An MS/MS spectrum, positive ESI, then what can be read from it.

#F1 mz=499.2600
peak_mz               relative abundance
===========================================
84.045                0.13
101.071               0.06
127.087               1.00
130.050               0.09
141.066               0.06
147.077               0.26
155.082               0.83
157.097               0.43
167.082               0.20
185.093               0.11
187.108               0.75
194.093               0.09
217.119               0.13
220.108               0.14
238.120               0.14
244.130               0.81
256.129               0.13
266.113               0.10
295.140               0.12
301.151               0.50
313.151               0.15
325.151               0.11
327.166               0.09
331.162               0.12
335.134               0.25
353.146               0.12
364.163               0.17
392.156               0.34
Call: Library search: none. No formula scored well. Low-mass fragments fit 167.082 C8H11N2O2+, 157.097 C7H13N2O2+, 155.082 C7H11N2O2+, 147.077 C5H11N2O3+, 141.066 C6H9N2O2+, 130.050 C5H8NO3+, 127.087 C6H11N2O+, 101.071 C4H9N2O+, 84.045 C4H6NO+. Elutes at 0.6 min.

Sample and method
Species: Pseudomonas sp. 1606 and Bacillus
Mass spectrometer: Q Exactive
Preparation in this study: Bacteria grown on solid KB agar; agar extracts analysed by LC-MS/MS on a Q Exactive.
Time: 24 h
Project: Pseud Bac interaction
MassIVE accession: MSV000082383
